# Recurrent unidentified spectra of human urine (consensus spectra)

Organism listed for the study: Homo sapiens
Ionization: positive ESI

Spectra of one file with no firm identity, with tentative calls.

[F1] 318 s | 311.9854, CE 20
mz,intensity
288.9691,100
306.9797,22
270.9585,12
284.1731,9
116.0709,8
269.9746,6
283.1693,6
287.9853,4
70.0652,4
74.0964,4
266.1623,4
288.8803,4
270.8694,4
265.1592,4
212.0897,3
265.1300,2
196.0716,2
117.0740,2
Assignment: Likely inorganic or metal-containing ion. Estimated probability 0.80.

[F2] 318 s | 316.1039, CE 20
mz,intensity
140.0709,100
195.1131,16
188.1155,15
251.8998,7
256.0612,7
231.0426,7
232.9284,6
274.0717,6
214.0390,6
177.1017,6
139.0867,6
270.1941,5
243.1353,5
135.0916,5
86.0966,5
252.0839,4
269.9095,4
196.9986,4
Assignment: Losses from the precursor: C6H8O6 to 140.0709. Small ions: 140.0709 C7H10NO2+, 139.0867 C7H11N2O+. No confident formula. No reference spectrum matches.

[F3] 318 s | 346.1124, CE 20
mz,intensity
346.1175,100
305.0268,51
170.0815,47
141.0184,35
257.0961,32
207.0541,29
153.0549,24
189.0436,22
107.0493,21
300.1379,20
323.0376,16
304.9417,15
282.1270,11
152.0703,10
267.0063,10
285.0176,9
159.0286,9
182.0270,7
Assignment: Small ions: 170.0815 C8H12NO3+, 153.0549 C8H9O3+, 141.0184 C6H5O4+, 107.0493 C7H7O+. No confident formula. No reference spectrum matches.

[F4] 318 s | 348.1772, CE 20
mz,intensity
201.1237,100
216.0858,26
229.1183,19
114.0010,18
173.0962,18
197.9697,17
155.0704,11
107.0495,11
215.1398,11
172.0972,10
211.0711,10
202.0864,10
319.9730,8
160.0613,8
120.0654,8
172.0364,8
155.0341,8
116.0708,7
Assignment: Likely formula C14H25N3O7 ([M+H]+, ion C14H26N3O7+). This scan alone may not settle the call. Estimated probability 0.92.
Peak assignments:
107.0495 C7H7O+
116.0708 C5H10NO2+
120.0654 C4H10NO3+
155.0341 C7H7O4+
155.0704 C8H11O3+
160.0613 C6H10NO4+
172.0364 C5H6N3O4+
172.0972 C8H14NO3+
173.0962 C12H13O+
201.1237 C9H17N2O3+
202.0864 C12H12NO2+
215.1398 C10H19N2O3+
229.1183 C10H17N2O4+

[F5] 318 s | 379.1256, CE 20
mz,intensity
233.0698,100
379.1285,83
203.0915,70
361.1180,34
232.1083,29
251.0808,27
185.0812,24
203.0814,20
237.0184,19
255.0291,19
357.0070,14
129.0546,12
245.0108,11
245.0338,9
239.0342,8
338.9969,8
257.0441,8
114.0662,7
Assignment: Small ions: 129.0546 C6H9O3+, 114.0662 C4H8N3O+. No confident formula. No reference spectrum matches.

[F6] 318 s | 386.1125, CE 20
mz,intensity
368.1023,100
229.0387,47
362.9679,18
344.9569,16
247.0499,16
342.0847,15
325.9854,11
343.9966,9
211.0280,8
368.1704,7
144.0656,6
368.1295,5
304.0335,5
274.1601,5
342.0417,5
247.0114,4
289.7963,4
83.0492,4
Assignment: Losses from the precursor: H2O to 368.1023. Small ions: 144.0656 C6H10NO3+. No confident formula. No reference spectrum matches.

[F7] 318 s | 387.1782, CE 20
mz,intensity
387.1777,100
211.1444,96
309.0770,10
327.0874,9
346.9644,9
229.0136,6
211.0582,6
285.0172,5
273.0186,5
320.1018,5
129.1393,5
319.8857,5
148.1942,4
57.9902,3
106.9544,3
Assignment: No confident formula. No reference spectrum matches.

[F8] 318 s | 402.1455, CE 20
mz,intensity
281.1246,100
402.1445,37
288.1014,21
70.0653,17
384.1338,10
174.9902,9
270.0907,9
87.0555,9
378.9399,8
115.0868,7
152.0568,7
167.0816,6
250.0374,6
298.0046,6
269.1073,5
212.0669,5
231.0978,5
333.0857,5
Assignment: Small ions: 167.0816 C8H11N2O2+, 115.0868 C5H11N2O+, 87.0555 C3H7N2O+, 70.0653 C4H8N+. No confident formula. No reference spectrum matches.

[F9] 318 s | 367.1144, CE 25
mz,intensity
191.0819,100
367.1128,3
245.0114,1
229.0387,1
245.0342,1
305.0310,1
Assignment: Likely formula C16H18N2O8 ([M+H]+, ion C16H19N2O8+). Estimated probability 0.82.
Peak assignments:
191.0819 C10H11N2O2+
367.1128 precursor

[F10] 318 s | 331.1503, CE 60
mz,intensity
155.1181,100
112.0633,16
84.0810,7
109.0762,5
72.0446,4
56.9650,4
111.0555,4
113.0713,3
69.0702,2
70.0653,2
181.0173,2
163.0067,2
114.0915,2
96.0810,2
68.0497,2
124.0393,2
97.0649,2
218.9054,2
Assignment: Likely formula C14H22N2O7 ([M+H]+, ion C14H23N2O7+). Estimated probability 0.81.
Peak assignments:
72.0446 C3H6NO+
84.0810 C5H10N+
109.0762 C6H9N2+
155.1181 C8H15N2O+

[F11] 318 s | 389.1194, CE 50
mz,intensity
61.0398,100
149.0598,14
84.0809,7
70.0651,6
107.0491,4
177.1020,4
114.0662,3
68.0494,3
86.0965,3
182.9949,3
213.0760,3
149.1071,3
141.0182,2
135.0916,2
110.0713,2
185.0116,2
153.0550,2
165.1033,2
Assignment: Candidate ion formulas, none certain: C15H21N2O10+ (82% of fragment height). Top candidate: [M+H]+ of C15H20N2O10. Under C15H21N2O10+: fragments: 149.0598 C9H9O2+, 107.0491 C7H7O+, 84.0809 C5H10N+, 70.0651 C4H8N+. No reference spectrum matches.

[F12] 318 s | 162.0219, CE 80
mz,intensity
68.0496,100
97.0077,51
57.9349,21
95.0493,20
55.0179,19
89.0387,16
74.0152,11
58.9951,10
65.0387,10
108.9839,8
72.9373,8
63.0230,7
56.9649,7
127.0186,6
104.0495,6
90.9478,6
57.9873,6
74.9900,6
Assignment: Ion formula probably C5H8NO3S+. Estimated probability 0.72.
Peak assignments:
55.0179 C3H3O+
58.9951 C2H3S+
63.0230 C5H3+ (H5NO3S lost)
65.0387 C5H5+ (H3NO3S lost)
68.0496 C4H6N+ (CH2O3S lost)
74.9900 C2H3OS+ (C3H5NO2 lost)

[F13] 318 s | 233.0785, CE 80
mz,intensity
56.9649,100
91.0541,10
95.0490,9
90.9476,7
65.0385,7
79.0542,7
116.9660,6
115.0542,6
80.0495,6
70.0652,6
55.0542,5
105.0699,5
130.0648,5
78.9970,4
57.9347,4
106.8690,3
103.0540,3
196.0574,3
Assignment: Small ions: 95.0490 C6H7O+, 91.0541 C7H7+, 80.0495 C5H6N+, 79.0542 C6H7+, 70.0652 C4H8N+, 65.0385 C5H5+, 55.0542 C4H7+. No confident formula. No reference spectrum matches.

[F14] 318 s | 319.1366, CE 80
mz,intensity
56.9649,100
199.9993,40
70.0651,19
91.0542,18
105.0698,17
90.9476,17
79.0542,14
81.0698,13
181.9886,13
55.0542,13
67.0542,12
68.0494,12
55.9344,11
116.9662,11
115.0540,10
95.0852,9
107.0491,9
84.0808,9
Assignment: Small ions: 115.0540 C9H7+, 107.0491 C7H7O+, 105.0698 C8H9+, 95.0852 C7H11+, 91.0542 C7H7+, 84.0808 C5H10N+, 81.0698 C6H9+, 79.0542 C6H7+, 70.0651 C4H8N+, 68.0494 C4H6N+, 67.0542 C5H7+, 55.0542 C4H7+. No confident formula. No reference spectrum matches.

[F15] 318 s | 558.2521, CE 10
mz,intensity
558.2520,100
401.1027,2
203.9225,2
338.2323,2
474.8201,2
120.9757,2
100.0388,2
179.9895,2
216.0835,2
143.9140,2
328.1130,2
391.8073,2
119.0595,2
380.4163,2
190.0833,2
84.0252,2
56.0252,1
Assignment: Ion formula probably C22H36N7O10+. This scan alone may not settle the call.

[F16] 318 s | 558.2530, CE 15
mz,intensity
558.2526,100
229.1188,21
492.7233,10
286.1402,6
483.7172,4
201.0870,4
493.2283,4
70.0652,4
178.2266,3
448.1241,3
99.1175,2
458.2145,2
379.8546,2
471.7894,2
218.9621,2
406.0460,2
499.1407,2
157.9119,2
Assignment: Likely formula C22H35N7O10 ([M+H]+, ion C22H36N7O10+). Likely class: Polypeptides. This scan alone may not settle the call. Estimated probability 0.73.
Peak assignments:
70.0652 C4H8N+
99.1175 C7H15+
201.0870 C8H13N2O4+
229.1188 C10H17N2O4+
286.1402 C12H20N3O5+
493.2283 C21H31N7O7+•
558.2526 precursor

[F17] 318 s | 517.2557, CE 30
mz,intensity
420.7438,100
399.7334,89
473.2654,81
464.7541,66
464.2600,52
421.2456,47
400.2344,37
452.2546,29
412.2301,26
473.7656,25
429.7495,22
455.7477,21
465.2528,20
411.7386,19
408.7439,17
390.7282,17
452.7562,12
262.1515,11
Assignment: Losses from the precursor: CO2 to 473.2654. No confident formula. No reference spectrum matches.

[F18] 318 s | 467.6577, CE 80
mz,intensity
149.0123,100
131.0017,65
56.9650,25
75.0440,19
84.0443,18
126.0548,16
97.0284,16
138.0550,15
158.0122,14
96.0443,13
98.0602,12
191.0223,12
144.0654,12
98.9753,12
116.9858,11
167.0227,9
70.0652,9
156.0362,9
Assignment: Small ions: 144.0654 C6H10NO3+, 138.0550 C7H8NO2+, 126.0548 C6H8NO2+, 98.0602 C5H8NO+, 97.0284 C5H5O2+, 96.0443 C5H6NO+, 84.0443 C4H6NO+, 75.0440 C3H7O2+, 70.0652 C4H8N+. No confident formula. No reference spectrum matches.

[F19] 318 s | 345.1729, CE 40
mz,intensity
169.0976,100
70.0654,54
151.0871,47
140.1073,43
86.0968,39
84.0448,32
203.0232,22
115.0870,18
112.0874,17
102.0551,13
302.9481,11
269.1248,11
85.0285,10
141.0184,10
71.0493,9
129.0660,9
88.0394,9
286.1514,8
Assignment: Small ions: 151.0871 C8H11N2O+, 141.0184 C6H5O4+, 140.1073 C8H14NO+, 129.0660 C5H9N2O2+, 115.0870 C5H11N2O+, 112.0874 C5H10N3+, 102.0551 C4H8NO2+, 88.0394 C3H6NO2+, 86.0968 C5H12N+, 85.0285 C4H5O2+, 84.0448 C4H6NO+, 71.0493 C4H7O+, 70.0654 C4H8N+. No confident formula. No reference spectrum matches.

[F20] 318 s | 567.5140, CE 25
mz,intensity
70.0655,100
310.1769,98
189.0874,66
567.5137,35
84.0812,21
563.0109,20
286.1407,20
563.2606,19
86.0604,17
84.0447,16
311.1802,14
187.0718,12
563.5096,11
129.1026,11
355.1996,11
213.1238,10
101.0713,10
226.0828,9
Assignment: Small ions: 129.1026 C6H13N2O+, 101.0713 C4H9N2O+, 86.0604 C4H8NO+, 84.0812 C5H10N+, 84.0447 C4H6NO+, 70.0655 C4H8N+. No confident formula. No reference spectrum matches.

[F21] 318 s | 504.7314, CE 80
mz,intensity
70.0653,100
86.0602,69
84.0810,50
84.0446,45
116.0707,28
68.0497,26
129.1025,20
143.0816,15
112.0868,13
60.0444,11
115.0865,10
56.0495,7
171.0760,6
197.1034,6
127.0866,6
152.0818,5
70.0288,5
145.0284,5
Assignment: Small ions: 152.0818 C7H10N3O+, 143.0816 C6H11N2O2+, 129.1025 C6H13N2O+, 127.0866 C6H11N2O+, 116.0707 C5H10NO2+, 115.0865 C5H11N2O+, 112.0868 C5H10N3+, 86.0602 C4H8NO+, 84.0810 C5H10N+, 84.0446 C4H6NO+, 70.0653 C4H8N+, 70.0288 C3H4NO+, 68.0497 C4H6N+, 60.0444 C2H6NO+, 56.0495 C3H6N+. No confident formula. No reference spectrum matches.

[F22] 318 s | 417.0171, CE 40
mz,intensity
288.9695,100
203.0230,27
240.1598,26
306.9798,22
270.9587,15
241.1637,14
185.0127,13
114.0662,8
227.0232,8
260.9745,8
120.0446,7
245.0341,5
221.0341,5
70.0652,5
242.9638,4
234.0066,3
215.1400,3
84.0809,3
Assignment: Losses from the precursor: C6H10O4 to 270.9587. Small ions: 114.0662 C4H8N3O+. No confident formula. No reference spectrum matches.

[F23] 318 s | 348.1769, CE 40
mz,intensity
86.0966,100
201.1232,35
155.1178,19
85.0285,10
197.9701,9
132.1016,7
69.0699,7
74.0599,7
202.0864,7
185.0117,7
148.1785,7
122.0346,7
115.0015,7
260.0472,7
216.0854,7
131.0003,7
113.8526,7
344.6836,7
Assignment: Likely formula C14H25N3O7 ([M+H]+, ion C14H26N3O7+). This scan alone may not settle the call. Estimated probability 0.92.
Peak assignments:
69.0699 C5H9+
74.0599 C3H8NO+
85.0285 C4H5O2+
86.0966 C5H12N+
122.0346 C5H4N3O+
132.1016 C6H14NO2+
155.1178 C8H15N2O+
201.1232 C9H17N2O3+
202.0864 C12H12NO2+

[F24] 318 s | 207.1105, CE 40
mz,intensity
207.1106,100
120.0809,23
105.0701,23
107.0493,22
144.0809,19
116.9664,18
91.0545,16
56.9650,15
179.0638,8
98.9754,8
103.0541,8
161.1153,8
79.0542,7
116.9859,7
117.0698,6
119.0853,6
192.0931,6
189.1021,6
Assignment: Small ions: 79.0542 C6H7+. No confident formula. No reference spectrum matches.

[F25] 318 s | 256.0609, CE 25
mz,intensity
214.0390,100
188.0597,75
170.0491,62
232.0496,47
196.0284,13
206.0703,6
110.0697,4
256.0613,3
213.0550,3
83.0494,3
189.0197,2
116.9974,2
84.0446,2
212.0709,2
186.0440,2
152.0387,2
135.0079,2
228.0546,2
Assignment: Ion formula probably C9H15NNaO4S+. This ion alone may not settle the call. Much of the strong signal is not assigned to this ion.
